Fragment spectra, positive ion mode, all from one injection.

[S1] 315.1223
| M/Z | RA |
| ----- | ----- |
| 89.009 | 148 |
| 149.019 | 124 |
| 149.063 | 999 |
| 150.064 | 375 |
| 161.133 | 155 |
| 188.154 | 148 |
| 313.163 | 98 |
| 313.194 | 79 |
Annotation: Ion formula C18H19O5+; adduct and structure open. A better scan would help confirm this. Some main peaks are unassigned, so the spectrum may be mixed. Eluted at 7.9 min.

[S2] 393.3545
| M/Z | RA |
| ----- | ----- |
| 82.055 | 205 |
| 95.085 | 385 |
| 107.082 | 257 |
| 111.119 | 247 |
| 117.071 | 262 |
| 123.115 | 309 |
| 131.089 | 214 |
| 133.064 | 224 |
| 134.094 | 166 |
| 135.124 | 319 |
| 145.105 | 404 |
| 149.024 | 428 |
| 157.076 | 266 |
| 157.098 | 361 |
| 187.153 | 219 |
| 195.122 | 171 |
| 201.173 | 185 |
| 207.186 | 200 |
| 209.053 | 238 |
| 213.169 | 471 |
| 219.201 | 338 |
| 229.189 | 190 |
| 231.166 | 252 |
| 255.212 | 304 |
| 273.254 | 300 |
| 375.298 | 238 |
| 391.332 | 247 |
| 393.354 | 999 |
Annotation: Best ion formula, uncertain: C29H45+. A better scan would help confirm this. Some main peaks are unassigned, so the spectrum may be mixed. Eluted at 8.0 min.

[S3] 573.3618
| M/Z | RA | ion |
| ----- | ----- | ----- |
| 165.020 | 90 |  |
| 183.031 | 104 |  |
| 211.025 | 105 | C9H7O6+ |
| 239.014 | 103 |  |
| 257.027 | 999 | C10H9O8+ |
| 258.032 | 72 |  |
| 313.092 | 321 | C14H17O8+ |
| 314.099 | 42 |  |
| 369.145 | 98 |  |
| 443.231 | 107 | C22H35O9+ |
| 499.284 | 185 |  |
| 556.465 | 70 |  |
Annotation: Best ion formula, uncertain: C30H53O10+. A better scan would help confirm this. Eluted at 8.0 min.

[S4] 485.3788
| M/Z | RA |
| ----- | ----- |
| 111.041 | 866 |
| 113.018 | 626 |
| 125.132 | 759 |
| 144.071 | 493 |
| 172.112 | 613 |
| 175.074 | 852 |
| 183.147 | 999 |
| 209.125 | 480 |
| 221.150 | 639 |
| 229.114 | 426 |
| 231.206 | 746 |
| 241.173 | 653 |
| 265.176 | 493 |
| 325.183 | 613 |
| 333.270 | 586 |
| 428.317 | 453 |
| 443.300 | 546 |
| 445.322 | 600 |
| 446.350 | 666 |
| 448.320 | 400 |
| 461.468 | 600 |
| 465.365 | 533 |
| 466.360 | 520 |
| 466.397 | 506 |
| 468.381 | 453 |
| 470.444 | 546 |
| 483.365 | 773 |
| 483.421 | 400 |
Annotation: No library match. No formula scored well. By mass alone: 125.132 C9H17+. Eluted at 8.0 min.

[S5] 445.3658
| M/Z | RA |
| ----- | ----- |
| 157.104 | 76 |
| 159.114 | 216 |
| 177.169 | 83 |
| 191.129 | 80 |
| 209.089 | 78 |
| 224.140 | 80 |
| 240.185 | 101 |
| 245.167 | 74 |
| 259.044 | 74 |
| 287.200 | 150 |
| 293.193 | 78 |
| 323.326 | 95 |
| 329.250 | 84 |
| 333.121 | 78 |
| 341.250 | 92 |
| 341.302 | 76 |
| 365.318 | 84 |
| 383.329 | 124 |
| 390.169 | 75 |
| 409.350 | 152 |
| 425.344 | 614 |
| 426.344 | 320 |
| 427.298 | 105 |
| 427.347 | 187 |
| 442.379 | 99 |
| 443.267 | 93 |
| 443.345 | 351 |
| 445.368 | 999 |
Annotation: Best ion formula, uncertain: C29H49O3+. A better scan would help confirm this. Eluted at 8.0 min.

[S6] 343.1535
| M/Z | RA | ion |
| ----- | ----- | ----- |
| 83.089 | 49 |  |
| 97.107 | 53 |  |
| 99.011 | 53 |  |
| 105.021 | 50 |  |
| 105.036 | 45 |  |
| 106.027 | 49 |  |
| 111.102 | 135 |  |
| 113.118 | 55 |  |
| 156.182 | 59 |  |
| 163.043 | 56 |  |
| 163.074 | 999 | C10H11O2+ |
| 164.085 | 155 |  |
| 201.153 | 41 |  |
| 215.083 | 47 | C17H11+ |
| 323.256 | 55 |  |
| 341.228 | 85 |  |
| 341.291 | 43 |  |
Annotation: [M+H]+ of C20H22O5, probably Di(propylene glycol) dibenzoate, CC(COCC(C)OC(=O)c1ccccc1)OC(=O)c1ccccc1. Eluted at 8.0 min.
Chance of each structure for C20H22O5 [M+H]+: Di(propylene glycol) dibenzoate, CC(COCC(C)OC(=O)c1ccccc1)OC(=O)c1ccccc1 0.81; 2-(2-benzoyloxypropoxy)propyl benzoate, CC(COC(=O)c1ccccc1)OCC(C)OC(=O)c1ccccc1 0.06; none of these 0.13

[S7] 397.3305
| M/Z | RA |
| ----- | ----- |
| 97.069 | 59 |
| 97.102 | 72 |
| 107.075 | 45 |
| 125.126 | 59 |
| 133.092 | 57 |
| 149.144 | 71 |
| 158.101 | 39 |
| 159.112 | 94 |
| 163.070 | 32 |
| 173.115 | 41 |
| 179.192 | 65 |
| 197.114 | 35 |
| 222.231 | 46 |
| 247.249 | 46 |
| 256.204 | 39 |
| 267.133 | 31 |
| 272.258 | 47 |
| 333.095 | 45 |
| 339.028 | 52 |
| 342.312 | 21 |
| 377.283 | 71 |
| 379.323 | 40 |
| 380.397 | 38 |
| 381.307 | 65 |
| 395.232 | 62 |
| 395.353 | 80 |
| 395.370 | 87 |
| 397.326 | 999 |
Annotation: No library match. No formula scored well. Neutral losses: H2O to 379.323. By mass alone: 97.102 C7H13+. Eluted at 8.0 min.

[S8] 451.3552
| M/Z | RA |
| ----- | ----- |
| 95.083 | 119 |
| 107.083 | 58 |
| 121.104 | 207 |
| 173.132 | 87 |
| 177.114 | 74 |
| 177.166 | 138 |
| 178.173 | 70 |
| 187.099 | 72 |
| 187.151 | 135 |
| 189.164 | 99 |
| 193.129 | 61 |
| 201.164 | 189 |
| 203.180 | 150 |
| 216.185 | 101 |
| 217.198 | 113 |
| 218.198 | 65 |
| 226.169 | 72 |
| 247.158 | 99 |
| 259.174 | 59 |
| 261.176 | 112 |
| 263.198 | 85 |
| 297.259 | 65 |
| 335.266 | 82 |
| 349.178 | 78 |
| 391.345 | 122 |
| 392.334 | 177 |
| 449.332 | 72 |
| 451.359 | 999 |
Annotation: Ion formula C31H47O2+; adduct and structure open. A better scan would help confirm this. Eluted at 8.0 min.

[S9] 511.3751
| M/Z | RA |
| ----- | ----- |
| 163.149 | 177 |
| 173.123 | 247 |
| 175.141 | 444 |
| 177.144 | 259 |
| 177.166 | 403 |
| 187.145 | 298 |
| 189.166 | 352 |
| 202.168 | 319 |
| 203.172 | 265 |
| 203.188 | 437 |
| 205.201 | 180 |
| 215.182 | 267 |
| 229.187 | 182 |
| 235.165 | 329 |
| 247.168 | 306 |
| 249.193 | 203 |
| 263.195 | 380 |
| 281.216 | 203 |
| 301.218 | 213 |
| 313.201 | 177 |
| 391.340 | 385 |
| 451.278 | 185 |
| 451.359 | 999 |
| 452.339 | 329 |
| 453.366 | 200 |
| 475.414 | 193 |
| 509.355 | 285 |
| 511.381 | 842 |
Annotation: Ion formula C33H51O4+; adduct and structure open. A better scan would help confirm this. Some main peaks are unassigned, so the spectrum may be mixed. Eluted at 8.0 min.

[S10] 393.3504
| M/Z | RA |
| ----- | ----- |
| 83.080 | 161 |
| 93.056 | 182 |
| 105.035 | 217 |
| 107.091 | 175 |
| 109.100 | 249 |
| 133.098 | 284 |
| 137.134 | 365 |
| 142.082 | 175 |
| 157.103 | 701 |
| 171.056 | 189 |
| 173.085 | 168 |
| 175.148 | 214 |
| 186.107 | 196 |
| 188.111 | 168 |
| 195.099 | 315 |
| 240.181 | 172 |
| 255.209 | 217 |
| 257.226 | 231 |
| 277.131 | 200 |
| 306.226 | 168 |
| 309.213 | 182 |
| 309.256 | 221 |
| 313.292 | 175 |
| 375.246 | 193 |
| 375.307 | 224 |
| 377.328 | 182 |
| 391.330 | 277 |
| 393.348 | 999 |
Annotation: Best ion formula, uncertain: C29H45+. A better scan would help confirm this. Some main peaks are unassigned, so the spectrum may be mixed. Eluted at 8.0 min.

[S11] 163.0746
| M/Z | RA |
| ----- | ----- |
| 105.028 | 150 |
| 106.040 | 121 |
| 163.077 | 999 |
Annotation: Ion formula C10H11O2+; adduct and structure open. A better scan would help confirm this. Eluted at 8.1 min.

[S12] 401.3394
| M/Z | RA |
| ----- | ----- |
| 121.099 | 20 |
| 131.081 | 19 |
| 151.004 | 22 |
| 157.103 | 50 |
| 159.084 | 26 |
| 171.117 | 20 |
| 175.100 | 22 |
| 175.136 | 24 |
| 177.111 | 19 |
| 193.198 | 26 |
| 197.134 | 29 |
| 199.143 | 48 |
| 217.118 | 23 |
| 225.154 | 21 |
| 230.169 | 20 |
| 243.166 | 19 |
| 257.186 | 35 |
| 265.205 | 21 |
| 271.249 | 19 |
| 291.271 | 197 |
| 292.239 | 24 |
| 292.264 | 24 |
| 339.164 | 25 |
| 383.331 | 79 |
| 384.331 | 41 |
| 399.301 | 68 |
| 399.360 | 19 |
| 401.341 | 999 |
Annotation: Best ion formula, uncertain: C27H45O2+. Eluted at 8.1 min.

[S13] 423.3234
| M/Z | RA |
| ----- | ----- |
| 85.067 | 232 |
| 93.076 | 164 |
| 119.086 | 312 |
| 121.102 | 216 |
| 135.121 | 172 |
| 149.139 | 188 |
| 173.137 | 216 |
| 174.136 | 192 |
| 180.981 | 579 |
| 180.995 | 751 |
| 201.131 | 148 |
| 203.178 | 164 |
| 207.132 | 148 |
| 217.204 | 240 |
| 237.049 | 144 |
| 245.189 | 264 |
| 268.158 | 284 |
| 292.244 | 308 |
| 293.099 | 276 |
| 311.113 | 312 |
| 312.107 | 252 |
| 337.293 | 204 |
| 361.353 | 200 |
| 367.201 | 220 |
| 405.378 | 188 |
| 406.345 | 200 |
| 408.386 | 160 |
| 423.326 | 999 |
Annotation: Best ion formula, uncertain: C27H44NaO2+. This ion alone may not settle the call. Some main peaks are unassigned, so the spectrum may be mixed. Eluted at 8.1 min.

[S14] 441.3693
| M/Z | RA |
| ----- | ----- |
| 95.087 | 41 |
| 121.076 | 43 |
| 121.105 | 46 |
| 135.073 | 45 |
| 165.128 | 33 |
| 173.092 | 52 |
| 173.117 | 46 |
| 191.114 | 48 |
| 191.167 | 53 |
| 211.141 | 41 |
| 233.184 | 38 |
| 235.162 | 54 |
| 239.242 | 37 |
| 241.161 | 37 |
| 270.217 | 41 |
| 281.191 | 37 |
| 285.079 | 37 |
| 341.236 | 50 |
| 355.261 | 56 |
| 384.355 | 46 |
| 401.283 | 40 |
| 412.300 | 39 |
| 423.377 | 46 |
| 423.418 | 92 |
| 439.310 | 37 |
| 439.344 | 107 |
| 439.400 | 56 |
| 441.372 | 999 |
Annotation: Best ion formula, uncertain: C30H49O2+. A better scan would help confirm this. Eluted at 8.2 min.

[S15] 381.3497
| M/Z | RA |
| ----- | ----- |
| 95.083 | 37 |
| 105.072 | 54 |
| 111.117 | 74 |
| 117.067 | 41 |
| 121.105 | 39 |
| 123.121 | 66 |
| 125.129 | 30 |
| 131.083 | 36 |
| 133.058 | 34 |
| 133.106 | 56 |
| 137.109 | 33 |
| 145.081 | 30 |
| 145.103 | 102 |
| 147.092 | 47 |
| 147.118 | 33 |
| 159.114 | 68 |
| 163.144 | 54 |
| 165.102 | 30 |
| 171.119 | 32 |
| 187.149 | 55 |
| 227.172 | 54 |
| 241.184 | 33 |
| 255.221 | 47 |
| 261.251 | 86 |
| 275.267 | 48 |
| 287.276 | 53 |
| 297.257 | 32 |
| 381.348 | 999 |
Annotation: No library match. Candidate ion formulas, none certain: C23H45N2O2+ 0.12. By mass alone: 137.109 C8H13N2+, 111.117 C8H15+. Eluted at 8.2 min.

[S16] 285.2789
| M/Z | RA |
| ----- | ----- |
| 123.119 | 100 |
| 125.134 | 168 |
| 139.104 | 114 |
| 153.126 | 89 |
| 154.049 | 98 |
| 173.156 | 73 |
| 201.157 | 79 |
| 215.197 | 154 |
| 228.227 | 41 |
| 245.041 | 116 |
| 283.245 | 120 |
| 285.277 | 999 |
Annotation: Best ion formula, uncertain: C18H37O2+. A better scan would help confirm this. Eluted at 8.2 min.

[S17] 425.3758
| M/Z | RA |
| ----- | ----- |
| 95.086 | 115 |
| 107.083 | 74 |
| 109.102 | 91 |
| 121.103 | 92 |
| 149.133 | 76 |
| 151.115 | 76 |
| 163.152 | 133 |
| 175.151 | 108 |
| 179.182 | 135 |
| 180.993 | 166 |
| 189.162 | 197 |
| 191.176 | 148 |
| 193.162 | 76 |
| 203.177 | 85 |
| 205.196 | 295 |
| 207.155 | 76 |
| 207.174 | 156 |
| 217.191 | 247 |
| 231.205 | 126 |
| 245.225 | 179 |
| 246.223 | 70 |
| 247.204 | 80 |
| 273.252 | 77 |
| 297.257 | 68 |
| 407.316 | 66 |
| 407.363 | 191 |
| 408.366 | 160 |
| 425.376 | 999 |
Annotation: Ion formula C30H49O+; adduct and structure open. Eluted at 8.2 min.

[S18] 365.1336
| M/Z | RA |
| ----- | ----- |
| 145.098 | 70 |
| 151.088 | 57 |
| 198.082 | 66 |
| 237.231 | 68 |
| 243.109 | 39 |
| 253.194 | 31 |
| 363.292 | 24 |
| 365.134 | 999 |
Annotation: Ion formula C20H22NaO5+; adduct and structure open. This ion alone may not settle the call. Eluted at 8.2 min.

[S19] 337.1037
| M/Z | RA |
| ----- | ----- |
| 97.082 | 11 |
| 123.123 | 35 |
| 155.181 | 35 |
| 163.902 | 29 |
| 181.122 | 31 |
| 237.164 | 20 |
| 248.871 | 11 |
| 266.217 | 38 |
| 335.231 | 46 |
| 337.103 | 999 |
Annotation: Best ion formula, uncertain: C18H18NaO5+. This ion alone may not settle the call. Eluted at 8.2 min.

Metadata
Organism: Homo sapiens
Mass spectrometer: maXis
Preparation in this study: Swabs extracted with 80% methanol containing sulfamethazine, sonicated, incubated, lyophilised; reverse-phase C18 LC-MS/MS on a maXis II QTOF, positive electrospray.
Study design: Skin swabs from human donor bodies decomposing outdoors at three facilities across seasons were profiled by untargeted LC-MS/MS. The study links metabolite changes during decomposition with microbial communities and aims to support postmortem interval prediction.
Clinical group: deceased
Treatment: decomposition of donor body outdoors
Extract: 80% methanol
Method: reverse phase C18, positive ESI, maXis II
Material: skin swab
Study: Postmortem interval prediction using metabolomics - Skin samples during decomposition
